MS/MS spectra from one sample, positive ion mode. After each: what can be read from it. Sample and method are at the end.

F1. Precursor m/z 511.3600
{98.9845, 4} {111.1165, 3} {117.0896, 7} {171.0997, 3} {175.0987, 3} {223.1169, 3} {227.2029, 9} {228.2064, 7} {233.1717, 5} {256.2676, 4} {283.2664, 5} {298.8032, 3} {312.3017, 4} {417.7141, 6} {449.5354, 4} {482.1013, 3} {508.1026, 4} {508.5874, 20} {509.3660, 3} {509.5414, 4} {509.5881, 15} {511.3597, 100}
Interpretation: Best ion formula, uncertain: C27H52NaO7+. This ion alone may not settle the call. It comes off at 8.5 min.

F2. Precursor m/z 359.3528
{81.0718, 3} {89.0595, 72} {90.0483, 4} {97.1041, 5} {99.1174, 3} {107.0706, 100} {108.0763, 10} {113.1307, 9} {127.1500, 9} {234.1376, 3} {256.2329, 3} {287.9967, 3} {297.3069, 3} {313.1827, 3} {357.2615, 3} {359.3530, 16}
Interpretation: Likely formula C22H46O3 ([M+H]+, ion C22H47O3+). This scan alone may not settle the call. Estimated probability 0.89. It comes off at 8.6 min.
Peak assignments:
- 107.0706 C4H11O3+
- 359.3530 C22H47O3+ precursor
Chance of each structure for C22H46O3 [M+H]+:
- 2-(2-octadecoxyethoxy)ethanol, CCCCCCCCCCCCCCCCCCOCCOCCO 0.39
- 2-[2-(16-methylheptadecoxy)ethoxy]ethanol, CC(C)CCCCCCCCCCCCCCCOCCOCCO 0.04
- other 0.57

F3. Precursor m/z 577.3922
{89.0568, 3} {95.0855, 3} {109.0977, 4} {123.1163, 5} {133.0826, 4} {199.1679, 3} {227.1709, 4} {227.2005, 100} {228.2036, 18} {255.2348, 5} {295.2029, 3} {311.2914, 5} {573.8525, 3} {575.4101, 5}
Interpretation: Best ion formula, uncertain: C30H57O10+. This scan alone may not settle the call. Estimated probability 0.77. It comes off at 8.6 min.
Peak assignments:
- 123.1163 C9H15+
- 227.2005 C14H27O2+
Chance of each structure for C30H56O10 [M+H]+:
- CCCCCCCCCCCC(O)CC(=O)OC(CCCCCCC)CC(=O)OC1OC(CO)C(O)C(O)C1O 0.09
- C=C(C)C(=O)OCCOCCOCCOCCOCCOCCOCCOC(=O)CCCCCCCCCCC 0.07
- CCCCCCCCCCCC(CC(=O)OC(=O)CC(O)CCCCCCC)OC1OC(CO)C(O)C(O)C1O 0.05
- other 0.79

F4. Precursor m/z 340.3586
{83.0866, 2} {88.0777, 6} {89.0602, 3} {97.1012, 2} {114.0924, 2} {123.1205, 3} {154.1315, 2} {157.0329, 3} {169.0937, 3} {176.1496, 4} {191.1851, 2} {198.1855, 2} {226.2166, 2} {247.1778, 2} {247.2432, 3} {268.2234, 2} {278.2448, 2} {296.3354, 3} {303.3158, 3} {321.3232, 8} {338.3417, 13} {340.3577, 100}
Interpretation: Best ion formula, uncertain: C22H46NO+. This scan alone may not settle the call. It comes off at 8.6 min.

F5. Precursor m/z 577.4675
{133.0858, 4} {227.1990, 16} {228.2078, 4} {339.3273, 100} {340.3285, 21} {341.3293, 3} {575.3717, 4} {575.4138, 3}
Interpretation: Best ion formula, uncertain: C32H65O8+. This scan alone may not settle the call. It comes off at 8.6 min.

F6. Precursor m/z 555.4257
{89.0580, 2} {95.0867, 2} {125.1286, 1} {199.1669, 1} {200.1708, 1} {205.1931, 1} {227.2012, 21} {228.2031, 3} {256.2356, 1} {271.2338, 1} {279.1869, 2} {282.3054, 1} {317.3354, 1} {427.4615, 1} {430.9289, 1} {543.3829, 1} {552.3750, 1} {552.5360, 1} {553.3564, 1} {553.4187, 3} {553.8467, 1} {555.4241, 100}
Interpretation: Likely formula C30H60O7 ([M+Na]+, ion C30H60NaO7+). This scan alone may not settle the call. Estimated probability 0.73. It comes off at 8.6 min.
Peak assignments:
- 227.2012 C14H27O2+
- 555.4241 C30H60NaO7+ precursor
Chance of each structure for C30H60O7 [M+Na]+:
- CCCCCCCCCCCC(=O)OCCOCCOCCOCCOCCOCCCCCCCC 0.48
- other 0.52

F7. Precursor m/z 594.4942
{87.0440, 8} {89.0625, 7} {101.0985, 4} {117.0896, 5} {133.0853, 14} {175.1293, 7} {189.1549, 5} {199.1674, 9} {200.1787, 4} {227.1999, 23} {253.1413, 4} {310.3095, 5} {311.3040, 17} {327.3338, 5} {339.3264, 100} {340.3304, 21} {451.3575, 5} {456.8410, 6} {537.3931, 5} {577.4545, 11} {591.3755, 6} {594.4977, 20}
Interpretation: Best ion formula, uncertain: C32H68NO8+. This scan alone may not settle the call. Some main peaks are unassigned, so the spectrum may be mixed. It comes off at 8.7 min.

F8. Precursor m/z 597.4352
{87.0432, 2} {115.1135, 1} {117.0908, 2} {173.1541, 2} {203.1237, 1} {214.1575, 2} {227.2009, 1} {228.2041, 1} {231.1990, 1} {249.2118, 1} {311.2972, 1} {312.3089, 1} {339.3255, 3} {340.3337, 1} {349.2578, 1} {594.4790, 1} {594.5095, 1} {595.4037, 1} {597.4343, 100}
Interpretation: Best ion formula, uncertain: C32H62NaO8+. This ion alone may not settle the call. Estimated probability 0.61. It comes off at 8.7 min.
Peak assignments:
- 87.0432 C4H7O2+
- 117.0908 C6H13O2+
- 173.1541 C10H21O2+
- 227.2009 C14H27O2+
- 339.3255 C22H43O2+
- 349.2578 C18H37O6+
- 597.4343 C32H62NaO8+ precursor

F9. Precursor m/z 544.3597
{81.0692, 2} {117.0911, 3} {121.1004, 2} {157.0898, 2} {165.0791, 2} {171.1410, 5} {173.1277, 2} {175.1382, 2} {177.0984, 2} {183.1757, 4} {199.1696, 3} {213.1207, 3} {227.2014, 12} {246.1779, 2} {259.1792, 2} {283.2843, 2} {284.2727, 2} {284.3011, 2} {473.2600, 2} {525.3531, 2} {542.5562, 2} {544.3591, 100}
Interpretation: Low-mass fragments fit 121.1004 C9H13+, 117.0911 C6H13O2+, 81.0692 C6H9+. It comes off at 8.7 min.

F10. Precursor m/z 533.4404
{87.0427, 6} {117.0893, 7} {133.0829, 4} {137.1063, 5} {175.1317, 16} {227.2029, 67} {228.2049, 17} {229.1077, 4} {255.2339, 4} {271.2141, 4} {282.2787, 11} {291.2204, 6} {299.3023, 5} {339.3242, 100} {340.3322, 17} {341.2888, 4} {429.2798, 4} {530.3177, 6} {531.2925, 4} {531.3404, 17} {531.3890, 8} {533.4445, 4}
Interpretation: Likely formula C30H60O7 ([M+H]+, ion C30H61O7+). This scan alone may not settle the call. Estimated probability 0.91. It comes off at 8.7 min.
Peak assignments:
- 175.1317 C9H19O3+
- 339.3242 C22H43O2+
- 533.4445 C30H61O7+ precursor
Chance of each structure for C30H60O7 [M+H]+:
- CCCCCCCCCCCCCCCCCCCC(=O)OCCOCCOCCOCCOCCO (in silico) 0.18
- other 0.82

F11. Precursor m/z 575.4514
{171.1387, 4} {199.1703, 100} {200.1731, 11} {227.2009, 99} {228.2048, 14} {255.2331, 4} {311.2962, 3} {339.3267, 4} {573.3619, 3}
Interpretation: Best ion formula, uncertain: C32H63O8+. This scan alone may not settle the call. It comes off at 8.7 min.

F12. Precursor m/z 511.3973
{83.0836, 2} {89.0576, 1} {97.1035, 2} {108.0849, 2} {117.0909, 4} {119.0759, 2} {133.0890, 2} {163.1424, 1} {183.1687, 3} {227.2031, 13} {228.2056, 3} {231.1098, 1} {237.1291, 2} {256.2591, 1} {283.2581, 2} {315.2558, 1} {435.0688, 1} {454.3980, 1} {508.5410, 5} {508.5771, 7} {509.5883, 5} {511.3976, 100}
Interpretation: Best ion formula, uncertain: C28H56NaO6+. This scan alone may not settle the call. It comes off at 8.7 min.

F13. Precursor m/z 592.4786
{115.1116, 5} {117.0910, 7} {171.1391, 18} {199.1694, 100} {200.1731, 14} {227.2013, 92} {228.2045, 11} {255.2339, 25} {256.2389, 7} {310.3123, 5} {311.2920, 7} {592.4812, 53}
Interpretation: Best ion formula, uncertain: C32H66NO8+. This ion alone may not settle the call. Estimated probability 0.79. It comes off at 8.7 min.
Peak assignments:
- 115.1116 C7H15O+
- 117.0910 C6H13O2+
- 199.1694 C12H23O2+
- 227.2013 C14H27O2+
- 311.2920 C20H39O2+
- 592.4812 C32H66NO8+ precursor

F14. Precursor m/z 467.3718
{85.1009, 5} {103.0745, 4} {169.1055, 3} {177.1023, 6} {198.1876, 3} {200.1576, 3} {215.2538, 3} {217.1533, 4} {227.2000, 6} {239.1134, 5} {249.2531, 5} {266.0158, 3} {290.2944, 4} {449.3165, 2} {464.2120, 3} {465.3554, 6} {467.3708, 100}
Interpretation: Best ion formula, uncertain: C26H52NaO5+. This ion alone may not settle the call. It comes off at 8.7 min.

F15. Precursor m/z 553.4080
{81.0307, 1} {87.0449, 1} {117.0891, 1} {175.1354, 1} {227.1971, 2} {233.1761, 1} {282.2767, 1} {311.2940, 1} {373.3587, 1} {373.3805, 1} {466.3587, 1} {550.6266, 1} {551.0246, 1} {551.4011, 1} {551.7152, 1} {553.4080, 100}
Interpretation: Best ion formula, uncertain: C30H58NaO7+. This ion alone may not settle the call. It comes off at 8.7 min.

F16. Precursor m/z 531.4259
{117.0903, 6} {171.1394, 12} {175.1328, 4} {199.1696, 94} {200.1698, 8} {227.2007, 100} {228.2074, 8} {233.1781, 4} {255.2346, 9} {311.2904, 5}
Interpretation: Best ion formula, uncertain: C30H59O7+. Estimated probability 0.59. It comes off at 8.8 min.
Peak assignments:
- 117.0903 C6H13O2+
- 175.1328 C9H19O3+
- 199.1696 C12H23O2+
- 227.2007 C14H27O2+
Chance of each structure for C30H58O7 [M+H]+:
- CCCCCCCCCCCC(=O)OCCOCCOCCOCCOC(=O)CCCCCCCCC 0.48
- other 0.52

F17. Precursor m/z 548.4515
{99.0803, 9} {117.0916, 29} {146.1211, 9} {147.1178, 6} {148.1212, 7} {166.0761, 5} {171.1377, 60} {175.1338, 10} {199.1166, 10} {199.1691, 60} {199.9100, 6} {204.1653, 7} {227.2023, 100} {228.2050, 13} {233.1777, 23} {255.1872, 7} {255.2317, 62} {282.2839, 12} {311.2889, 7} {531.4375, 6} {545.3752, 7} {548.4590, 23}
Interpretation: Best ion formula, uncertain: C30H62NO7+. This scan alone may not settle the call. Estimated probability 0.81. It comes off at 8.8 min.
Peak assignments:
- 99.0803 C6H11O+
- 117.0916 C6H13O2+
- 171.1377 C10H19O2+
- 199.1691 C12H23O2+
- 233.1777 C15H23NO+•
- 255.2317 C16H31O2+

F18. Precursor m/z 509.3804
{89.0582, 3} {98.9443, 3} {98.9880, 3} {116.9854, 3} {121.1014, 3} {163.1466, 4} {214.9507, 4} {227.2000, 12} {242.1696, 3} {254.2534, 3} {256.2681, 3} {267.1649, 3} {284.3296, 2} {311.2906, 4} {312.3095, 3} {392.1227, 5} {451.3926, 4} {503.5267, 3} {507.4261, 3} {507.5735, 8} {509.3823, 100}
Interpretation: Best ion formula, uncertain: C30H53O6+. This scan alone may not settle the call. It comes off at 8.8 min.

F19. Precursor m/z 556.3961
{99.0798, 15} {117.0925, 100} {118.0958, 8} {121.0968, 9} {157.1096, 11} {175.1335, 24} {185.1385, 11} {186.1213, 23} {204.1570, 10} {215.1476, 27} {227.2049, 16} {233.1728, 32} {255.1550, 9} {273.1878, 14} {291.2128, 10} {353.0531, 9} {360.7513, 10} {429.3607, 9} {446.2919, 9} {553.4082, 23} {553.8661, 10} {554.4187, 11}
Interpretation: Best ion formula, uncertain: C34H54NO5+. This scan alone may not settle the call. Some main peaks are unassigned, so the spectrum may be mixed. It comes off at 8.8 min.

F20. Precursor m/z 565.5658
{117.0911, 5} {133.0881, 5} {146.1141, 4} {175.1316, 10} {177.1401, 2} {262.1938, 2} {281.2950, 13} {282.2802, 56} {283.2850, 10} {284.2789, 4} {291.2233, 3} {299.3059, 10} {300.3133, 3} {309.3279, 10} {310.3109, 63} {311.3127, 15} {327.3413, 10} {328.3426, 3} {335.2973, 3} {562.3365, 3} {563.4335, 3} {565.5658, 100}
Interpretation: Likely N-[2-(hexadecanoylamino)ethyl]octadecanamide, CCCCCCCCCCCCCCCCCC(=O)NCCNC(=O)CCCCCCCCCCCCCCC or a close isomer (C36H72N2O2, [M+H]+). Estimated probability 0.71. It comes off at 8.9 min.
Peak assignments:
- 117.0911 C6H13O2+
- 281.2950 C18H37N2+
- 282.2802 C18H36NO+
- 299.3059 C18H39N2O+
- 310.3109 C20H40NO+
- 565.5658 C36H73N2O2+ precursor
Chance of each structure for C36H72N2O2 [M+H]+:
- N-[2-(hexadecanoylamino)ethyl]octadecanamide, CCCCCCCCCCCCCCCCCC(=O)NCCNC(=O)CCCCCCCCCCCCCCC 0.71
- other 0.29

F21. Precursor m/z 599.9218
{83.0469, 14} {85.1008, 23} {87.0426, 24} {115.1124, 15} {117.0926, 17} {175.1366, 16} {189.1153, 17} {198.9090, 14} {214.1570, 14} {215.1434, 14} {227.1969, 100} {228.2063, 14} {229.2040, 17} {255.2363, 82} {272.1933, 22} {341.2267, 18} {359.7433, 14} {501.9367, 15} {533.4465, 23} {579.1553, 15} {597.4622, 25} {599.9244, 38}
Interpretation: Low-mass fragments fit 115.1124 C7H15O+, 85.1008 C6H13+. It comes off at 9.0 min.

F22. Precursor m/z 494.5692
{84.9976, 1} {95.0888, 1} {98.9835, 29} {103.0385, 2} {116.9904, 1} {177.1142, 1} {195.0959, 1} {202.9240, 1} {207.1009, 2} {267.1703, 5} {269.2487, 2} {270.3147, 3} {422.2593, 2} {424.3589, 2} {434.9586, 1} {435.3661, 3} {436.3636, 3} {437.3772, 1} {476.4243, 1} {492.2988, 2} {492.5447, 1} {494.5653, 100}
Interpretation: Best ion formula, uncertain: C34H72N+. This scan alone may not settle the call. It comes off at 9.1 min.

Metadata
Source: Homo sapiens
Acquired on: maXis
Study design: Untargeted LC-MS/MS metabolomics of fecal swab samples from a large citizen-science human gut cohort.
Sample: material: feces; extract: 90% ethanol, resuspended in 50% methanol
Data set: AmericanGut3K dataset
